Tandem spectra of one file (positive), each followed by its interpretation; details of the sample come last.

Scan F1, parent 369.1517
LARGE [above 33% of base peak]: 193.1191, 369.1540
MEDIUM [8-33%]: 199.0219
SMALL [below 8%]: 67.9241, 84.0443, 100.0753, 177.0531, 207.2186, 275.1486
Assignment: By mass alone: 100.0753 C5H10NO+, 84.0443 C4H6NO+. Formula: undetermined. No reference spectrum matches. Eluted at 293 s.

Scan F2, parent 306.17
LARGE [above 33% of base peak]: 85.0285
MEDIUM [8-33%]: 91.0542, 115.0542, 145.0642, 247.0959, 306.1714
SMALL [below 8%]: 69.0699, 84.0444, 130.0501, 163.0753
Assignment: By mass alone: 130.0501 C5H8NO3+, 115.0542 C9H7+, 91.0542 C7H7+, 85.0285 C4H5O2+, 69.0699 C5H9+. Formula: undetermined. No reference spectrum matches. Eluted at 332 s.

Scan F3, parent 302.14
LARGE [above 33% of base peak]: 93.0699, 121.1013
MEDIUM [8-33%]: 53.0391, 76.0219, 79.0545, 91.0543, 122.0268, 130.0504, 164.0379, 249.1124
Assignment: By mass alone: 130.0504 C5H8NO3+, 121.1013 C9H13+, 93.0699 C7H9+, 91.0543 C7H7+, 79.0545 C6H7+, 53.0391 C4H5+. Formula: undetermined. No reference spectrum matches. Eluted at 258 s.

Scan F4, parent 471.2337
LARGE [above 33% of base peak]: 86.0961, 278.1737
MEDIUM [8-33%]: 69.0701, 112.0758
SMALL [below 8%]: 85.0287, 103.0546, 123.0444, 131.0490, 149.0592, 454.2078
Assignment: By mass alone: 123.0444 C7H7O2+, 112.0758 C6H10NO+, 103.0546 C8H7+, 86.0961 C5H12N+, 69.0701 C5H9+. Formula: undetermined. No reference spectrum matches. Eluted at 272 s.

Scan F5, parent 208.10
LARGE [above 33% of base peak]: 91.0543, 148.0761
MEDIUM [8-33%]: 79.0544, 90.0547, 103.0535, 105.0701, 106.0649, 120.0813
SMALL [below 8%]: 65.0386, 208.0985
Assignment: By mass alone: 90.0547 C3H8NO2+. Formula: undetermined. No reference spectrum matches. Eluted at 295 s.

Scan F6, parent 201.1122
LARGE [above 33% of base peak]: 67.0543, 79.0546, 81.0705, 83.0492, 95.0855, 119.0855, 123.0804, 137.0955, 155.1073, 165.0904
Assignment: By mass alone: 123.0804 C8H11O+, 95.0855 C7H11+, 83.0492 C5H7O+, 81.0705 C6H9+, 79.0546 C6H7+, 67.0543 C5H7+. Formula: undetermined. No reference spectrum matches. Eluted at 272 s.

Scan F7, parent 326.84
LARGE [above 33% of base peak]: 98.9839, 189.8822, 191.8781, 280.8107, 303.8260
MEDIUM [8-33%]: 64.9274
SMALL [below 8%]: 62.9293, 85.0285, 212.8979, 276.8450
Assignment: Likely inorganic or metal-containing ion. Estimated probability 0.80. Eluted at 323 s.

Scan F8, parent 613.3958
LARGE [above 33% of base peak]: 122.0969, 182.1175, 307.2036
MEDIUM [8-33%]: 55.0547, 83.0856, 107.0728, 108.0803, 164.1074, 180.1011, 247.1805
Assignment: Possibly a dimer of the ion at 307.2036. By mass alone: 164.1074 C10H14NO+, 122.0969 C8H12N+, 108.0803 C7H10N+, 83.0856 C6H11+, 55.0547 C4H7+. Formula: undetermined. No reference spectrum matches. Eluted at 254 s.

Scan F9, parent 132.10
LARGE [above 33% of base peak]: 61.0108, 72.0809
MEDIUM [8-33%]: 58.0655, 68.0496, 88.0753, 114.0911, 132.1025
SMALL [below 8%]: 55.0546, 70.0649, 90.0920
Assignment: By mass alone: 114.0911 C6H12NO+, 88.0753 C4H10NO+, 70.0649 C4H8N+, 58.0655 C3H8N+. Formula: undetermined. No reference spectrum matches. Eluted at 322 s.

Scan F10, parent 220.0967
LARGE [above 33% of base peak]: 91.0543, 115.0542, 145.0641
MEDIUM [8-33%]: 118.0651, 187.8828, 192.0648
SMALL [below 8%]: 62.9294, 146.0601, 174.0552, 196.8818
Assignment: By mass alone: 118.0651 C8H8N+, 115.0542 C9H7+, 91.0543 C7H7+. Formula: undetermined. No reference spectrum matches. Eluted at 265 s.

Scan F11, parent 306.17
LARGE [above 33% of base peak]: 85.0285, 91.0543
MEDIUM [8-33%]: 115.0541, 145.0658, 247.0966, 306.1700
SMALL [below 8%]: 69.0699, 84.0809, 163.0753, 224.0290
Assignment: By mass alone: 115.0541 C9H7+, 91.0543 C7H7+, 85.0285 C4H5O2+. Formula: undetermined. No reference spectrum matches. Eluted at 310 s.

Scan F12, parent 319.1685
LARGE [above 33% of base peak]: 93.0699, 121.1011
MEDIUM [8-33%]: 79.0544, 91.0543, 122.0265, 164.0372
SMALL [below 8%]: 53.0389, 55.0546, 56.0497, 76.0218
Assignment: By mass alone: 121.1011 C9H13+, 93.0699 C7H9+, 91.0543 C7H7+, 79.0544 C6H7+, 56.0497 C3H6N+, 55.0546 C4H7+, 53.0389 C4H5+. Formula: undetermined. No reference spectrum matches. Eluted at 258 s.

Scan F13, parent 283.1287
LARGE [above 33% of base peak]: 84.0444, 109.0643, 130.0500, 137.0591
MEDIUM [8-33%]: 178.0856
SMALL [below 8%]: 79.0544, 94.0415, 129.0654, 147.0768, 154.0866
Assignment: By mass alone: 154.0866 C8H12NO2+, 147.0768 C5H11N2O3+, 130.0500 C5H8NO3+, 129.0654 C5H9N2O2+, 84.0444 C4H6NO+, 79.0544 C6H7+. Formula: undetermined. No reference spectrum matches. Eluted at 264 s.

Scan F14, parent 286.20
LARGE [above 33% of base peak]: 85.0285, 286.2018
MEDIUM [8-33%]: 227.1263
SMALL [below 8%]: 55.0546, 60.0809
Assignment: By mass alone: 85.0285 C4H5O2+, 60.0809 C3H10N+. Formula: undetermined. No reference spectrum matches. Eluted at 310 s.

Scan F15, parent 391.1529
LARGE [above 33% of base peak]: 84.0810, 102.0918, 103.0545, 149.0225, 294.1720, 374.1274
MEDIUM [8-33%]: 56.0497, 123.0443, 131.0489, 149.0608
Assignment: By mass alone: 123.0443 C7H7O2+, 103.0545 C8H7+, 102.0918 C5H12NO+, 84.0810 C5H10N+, 56.0497 C3H6N+. Formula: undetermined. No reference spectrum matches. Eluted at 253 s.

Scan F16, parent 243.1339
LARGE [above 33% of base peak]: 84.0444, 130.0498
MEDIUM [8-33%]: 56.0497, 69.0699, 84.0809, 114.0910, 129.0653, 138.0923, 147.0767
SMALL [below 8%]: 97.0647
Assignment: By mass alone: 147.0767 C5H11N2O3+, 130.0498 C5H8NO3+, 114.0910 C6H12NO+, 97.0647 C6H9O+, 84.0809 C5H10N+, 84.0444 C4H6NO+, 69.0699 C5H9+, 56.0497 C3H6N+. Formula: undetermined. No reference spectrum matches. Eluted at 307 s.

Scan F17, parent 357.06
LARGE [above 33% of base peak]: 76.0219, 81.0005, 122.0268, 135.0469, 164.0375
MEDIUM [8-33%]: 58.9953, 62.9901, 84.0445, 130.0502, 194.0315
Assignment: By mass alone: 130.0502 C5H8NO3+, 84.0445 C4H6NO+. Formula: undetermined. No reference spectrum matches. Eluted at 274 s.

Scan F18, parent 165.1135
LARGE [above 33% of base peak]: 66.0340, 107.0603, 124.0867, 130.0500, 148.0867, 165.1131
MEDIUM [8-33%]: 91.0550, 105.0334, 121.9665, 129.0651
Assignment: By mass alone: 148.0867 C8H10N3+, 124.0867 C6H10N3+, 107.0603 C6H7N2+, 66.0340 C4H4N+. Formula: undetermined. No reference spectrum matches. Eluted at 306 s.

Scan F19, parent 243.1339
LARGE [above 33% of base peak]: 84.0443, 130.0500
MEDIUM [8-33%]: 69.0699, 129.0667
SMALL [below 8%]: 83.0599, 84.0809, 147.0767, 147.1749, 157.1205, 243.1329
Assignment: By mass alone: 147.0767 C5H11N2O3+, 130.0500 C5H8NO3+, 84.0809 C5H10N+, 84.0443 C4H6NO+, 83.0599 C4H7N2+, 69.0699 C5H9+. Formula: undetermined. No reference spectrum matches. Eluted at 328 s.

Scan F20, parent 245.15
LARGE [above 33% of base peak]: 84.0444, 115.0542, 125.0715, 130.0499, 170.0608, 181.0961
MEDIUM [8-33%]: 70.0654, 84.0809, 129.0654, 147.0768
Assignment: By mass alone: 147.0768 C5H11N2O3+, 130.0499 C5H8NO3+, 129.0654 C5H9N2O2+, 125.0715 C6H9N2O+, 84.0809 C5H10N+, 84.0444 C4H6NO+, 70.0654 C4H8N+. Formula: undetermined. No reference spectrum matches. Eluted at 296 s.

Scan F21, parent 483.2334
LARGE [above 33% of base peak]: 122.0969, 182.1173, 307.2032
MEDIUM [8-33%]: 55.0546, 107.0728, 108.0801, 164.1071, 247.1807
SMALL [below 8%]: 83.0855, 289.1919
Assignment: By mass alone: 164.1071 C10H14NO+, 122.0969 C8H12N+, 83.0855 C6H11+, 55.0546 C4H7+. Formula: undetermined. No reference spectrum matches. Eluted at 265 s.

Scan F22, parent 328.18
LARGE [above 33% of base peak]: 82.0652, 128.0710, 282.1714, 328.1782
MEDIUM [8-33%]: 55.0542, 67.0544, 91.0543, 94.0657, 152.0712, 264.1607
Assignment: By mass alone: 152.0712 C8H10NO2+, 128.0710 C6H10NO2+, 91.0543 C7H7+, 82.0652 C5H8N+, 67.0544 C5H7+, 55.0542 C4H7+. Formula: undetermined. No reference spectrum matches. Eluted at 259 s.

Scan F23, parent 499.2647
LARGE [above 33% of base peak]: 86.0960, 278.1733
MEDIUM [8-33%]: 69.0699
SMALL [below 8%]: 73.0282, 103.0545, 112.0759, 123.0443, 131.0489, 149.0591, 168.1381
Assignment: By mass alone: 123.0443 C7H7O2+, 112.0759 C6H10NO+, 86.0960 C5H12N+, 69.0699 C5H9+. Formula: undetermined. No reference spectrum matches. Eluted at 271 s.

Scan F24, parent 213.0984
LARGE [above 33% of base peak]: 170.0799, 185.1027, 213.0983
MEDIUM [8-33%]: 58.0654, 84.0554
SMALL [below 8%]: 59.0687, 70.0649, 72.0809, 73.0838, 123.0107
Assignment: By mass alone: 84.0554 C3H6N3+, 72.0809 C4H10N+, 70.0649 C4H8N+, 58.0654 C3H8N+. Formula: undetermined. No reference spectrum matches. Eluted at 284 s.

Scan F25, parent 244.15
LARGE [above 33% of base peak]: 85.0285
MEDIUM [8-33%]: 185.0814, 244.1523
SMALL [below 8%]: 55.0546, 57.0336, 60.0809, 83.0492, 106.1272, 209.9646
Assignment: Formula: undetermined. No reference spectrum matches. Eluted at 330 s.

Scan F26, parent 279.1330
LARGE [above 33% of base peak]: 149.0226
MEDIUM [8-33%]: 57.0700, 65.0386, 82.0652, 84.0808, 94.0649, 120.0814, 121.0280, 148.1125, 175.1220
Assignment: By mass alone: 148.1125 C10H14N+, 121.0280 C7H5O2+, 120.0814 C8H10N+, 94.0649 C6H8N+, 84.0808 C5H10N+, 82.0652 C5H8N+, 65.0386 C5H5+, 57.0700 C4H9+. Formula: undetermined. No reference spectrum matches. Eluted at 298 s.

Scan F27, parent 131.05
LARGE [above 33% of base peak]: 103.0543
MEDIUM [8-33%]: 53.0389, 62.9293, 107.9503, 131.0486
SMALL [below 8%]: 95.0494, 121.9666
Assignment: By mass alone: 103.0543 C8H7+, 53.0389 C4H5+. Formula: undetermined. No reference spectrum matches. Eluted at 271 s.

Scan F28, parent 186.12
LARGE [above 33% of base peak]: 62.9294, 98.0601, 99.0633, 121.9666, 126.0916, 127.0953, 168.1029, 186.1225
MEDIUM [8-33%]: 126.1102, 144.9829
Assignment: Formula: undetermined. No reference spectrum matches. Eluted at 312 s.

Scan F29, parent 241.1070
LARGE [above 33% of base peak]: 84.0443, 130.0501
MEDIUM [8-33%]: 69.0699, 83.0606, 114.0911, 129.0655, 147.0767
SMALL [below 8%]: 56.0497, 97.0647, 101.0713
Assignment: By mass alone: 147.0767 C5H11N2O3+, 101.0713 C4H9N2O+, 97.0647 C6H9O+, 84.0443 C4H6NO+, 83.0606 C4H7N2+, 69.0699 C5H9+, 56.0497 C3H6N+. Formula: undetermined. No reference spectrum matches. Eluted at 274 s.

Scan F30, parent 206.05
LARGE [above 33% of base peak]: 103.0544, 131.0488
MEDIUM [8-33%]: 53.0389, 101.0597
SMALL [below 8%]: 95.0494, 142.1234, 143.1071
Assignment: By mass alone: 131.0488 C9H7O+, 103.0544 C8H7+, 101.0597 C5H9O2+, 53.0389 C4H5+. Formula: undetermined. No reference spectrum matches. Eluted at 267 s.

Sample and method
Organism or sample type: Homo sapiens
Acquired on: Q Exactive
Run details: extract: chloroform/methanol/water (1:3:1); method: pHILIC, Q Exactive, positive mode MS/MS; material: urine; clinical group: resistant hypertension patients; smoking: NonSmoker
Dataset: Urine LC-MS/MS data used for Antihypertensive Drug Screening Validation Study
